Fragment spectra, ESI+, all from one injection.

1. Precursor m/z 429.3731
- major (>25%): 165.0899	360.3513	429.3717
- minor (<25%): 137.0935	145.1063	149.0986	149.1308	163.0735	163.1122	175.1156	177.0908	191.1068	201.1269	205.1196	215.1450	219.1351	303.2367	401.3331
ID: Best ion formula, uncertain: C29H49O2+. This spectrum alone may not be enough to confirm it. RT 9.2 min.

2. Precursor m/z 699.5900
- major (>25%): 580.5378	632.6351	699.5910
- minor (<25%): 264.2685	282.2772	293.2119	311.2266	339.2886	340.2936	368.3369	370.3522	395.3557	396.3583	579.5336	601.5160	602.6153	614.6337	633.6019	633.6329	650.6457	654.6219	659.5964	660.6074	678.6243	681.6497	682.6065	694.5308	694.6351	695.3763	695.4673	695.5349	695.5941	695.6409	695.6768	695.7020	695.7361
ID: Ion formula C43H80NaO5+; adduct and structure open. This ion alone may not settle the call. RT 9.0 min.

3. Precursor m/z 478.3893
- major (>25%): 88.1128 [C5H14N+]
- minor (<25%): 149.0234 [C8H5O3+]	391.2852 [C24H39O4+ (loss of C5H13N)]	413.2658	478.3892 [C29H52NO4+ precursor]
ID: Best ion formula, uncertain: C29H52NO4+. This scan alone may not settle the call. Estimated probability 0.71. RT 9.4 min.

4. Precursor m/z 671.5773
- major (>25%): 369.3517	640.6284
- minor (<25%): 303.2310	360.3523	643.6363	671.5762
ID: Ion formula C47H75O2+; adduct and structure open. Much of the strong signal is not assigned to this ion. RT 9.3 min.

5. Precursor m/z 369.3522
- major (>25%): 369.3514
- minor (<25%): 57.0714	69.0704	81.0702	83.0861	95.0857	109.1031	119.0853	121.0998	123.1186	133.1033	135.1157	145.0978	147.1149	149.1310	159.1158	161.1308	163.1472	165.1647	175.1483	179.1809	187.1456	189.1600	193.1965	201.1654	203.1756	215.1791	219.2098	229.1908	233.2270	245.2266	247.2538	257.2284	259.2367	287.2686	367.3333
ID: Ion formula C27H45+; adduct and structure open. Possibly formed in the source. RT 9.3 min.

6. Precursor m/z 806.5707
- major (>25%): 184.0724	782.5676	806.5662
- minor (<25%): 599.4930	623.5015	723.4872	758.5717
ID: Ion formula C46H81NO8P+; adduct and structure open. RT 9.1 min.

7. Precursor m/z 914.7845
- major (>25%): 856.7145 [C54H96O7+•]	879.7423 [C57H99O6+ (loss of H2O + NH3)]	914.7790 [C57H104NO7+ precursor]
- minor (<25%): 184.0724	261.2222	575.5044	597.4865 [C39H65O4+]	599.5050 [C39H67O4+]	601.5145	615.4934	846.6938	856.5732	861.7323	881.6682	897.7531
ID: Best ion formula, uncertain: C57H104NO7+. RT 9.1 min.

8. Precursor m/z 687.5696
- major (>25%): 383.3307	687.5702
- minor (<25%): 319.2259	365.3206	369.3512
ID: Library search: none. Candidate ion formulas, none certain: C42H75N2O5+ (86% of fragment height). RT 9.2 min.

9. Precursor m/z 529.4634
- major (>25%): 529.4615 [C35H61O3+ precursor]
- minor (<25%): 87.0438 [C4H7O2+]	139.0553 [C11H7+]	147.0422	149.0578	161.0939	163.1126 [C11H15O+]	165.0550 [C9H9O3+]	167.0708 [C9H11O3+]	179.1043	203.1064 [C13H15O2+]	205.1245	217.1550	219.1743 [C15H23O+]	221.1158 [C13H17O3+]	231.1750 [C16H23O+]	233.1893 [C16H25O+]	235.1686 [C15H23O2+]	259.1688 [C17H23O2+]	399.3267 [C27H43O2+]	417.3350 [C27H45O3+]	473.4195	487.4510 [C33H59O2+ (loss of C2H2O)]	487.5029	512.3632	512.4649
ID: Best ion formula, uncertain: C35H61O3+. Estimated probability 0.66. RT 9.0 min.
Chance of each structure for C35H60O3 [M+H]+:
0.12 CCCCCCCCCCCCCCCCCCOC(=O)C=Cc1cc(C(C)(C)C)c(O)c(C(C)(C)C)c1
0.88 not listed

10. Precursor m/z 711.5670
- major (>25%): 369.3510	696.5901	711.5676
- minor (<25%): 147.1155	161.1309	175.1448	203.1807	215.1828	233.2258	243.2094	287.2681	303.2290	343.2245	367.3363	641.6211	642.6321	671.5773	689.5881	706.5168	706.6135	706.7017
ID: Tentatively the lipid CE 20:4;O (C47H76O3, [M+Na]+). Estimated probability 0.69. RT 9.3 min.

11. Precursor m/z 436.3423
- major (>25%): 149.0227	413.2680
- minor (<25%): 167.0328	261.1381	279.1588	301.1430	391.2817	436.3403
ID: Ion formula C26H46NO4+; adduct and structure open. This scan alone may not settle the call. Much of the strong signal is not assigned to this ion. RT 9.4 min.

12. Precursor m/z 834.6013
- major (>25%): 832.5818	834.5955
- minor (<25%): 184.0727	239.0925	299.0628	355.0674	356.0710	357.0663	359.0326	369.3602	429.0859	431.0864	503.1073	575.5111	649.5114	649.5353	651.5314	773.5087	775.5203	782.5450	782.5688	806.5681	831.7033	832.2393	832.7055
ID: Best ion formula, uncertain: C48H85NO8P+. RT 9.1 min.

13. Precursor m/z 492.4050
- major (>25%): 102.1278 [C6H16N+]	478.3902 [C29H52NO4+ (loss of CH2)]
- minor (<25%): 60.0819 [C3H10N+]	391.2836 [C24H39O4+]	413.2664	419.2458	436.3452 [C26H46NO4+ (loss of C4H8)]	443.2759	475.2962	492.4038 [C30H54NO4+ precursor]
ID: Best ion formula, uncertain: C30H54NO4+. Estimated probability 0.50. RT 9.4 min.

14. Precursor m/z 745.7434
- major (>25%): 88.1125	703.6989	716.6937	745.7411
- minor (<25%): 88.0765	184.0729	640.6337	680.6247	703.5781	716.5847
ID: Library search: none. No confident formula. Mass differences fit C3H6 to 703.6989. Fragments with one fitting formula: 88.1125 C5H14N+, 88.0765 C4H10NO+. RT 9.3 min.

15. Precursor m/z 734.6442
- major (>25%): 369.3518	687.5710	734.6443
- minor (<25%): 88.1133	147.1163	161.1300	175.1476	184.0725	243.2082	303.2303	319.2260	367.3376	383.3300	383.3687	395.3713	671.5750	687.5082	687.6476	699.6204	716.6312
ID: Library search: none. No confident formula. Mass differences fit H2O to 716.6312. Fragments with one fitting formula: 88.1133 C5H14N+. RT 9.2 min.

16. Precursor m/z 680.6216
- major (>25%): 369.3522 [C27H45+]	680.6220 [C42H82NO5+ precursor]
- minor (<25%): 147.1159	161.1302	243.2086	251.0449	277.2172 [C18H29O2+]	294.2987	295.2258 [C18H31O3+]	307.1069	312.3463	337.2761	363.1720	391.2833	413.2665	419.2359	436.3410	439.2128	475.2921	478.3909	492.4077	495.2736	551.3329	607.3877	645.6147	662.6794	663.4560	663.5714	663.6283
ID: Best ion formula, uncertain: C42H82NO5+. RT 9.4 min.

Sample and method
Sample origin: Mus musculus
Study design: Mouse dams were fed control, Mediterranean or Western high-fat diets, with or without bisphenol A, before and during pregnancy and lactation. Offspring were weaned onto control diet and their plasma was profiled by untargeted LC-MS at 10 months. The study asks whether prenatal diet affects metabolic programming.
Sample: time: 10 months; treatment: maternal control diet plus BPA; material: plasma
Project: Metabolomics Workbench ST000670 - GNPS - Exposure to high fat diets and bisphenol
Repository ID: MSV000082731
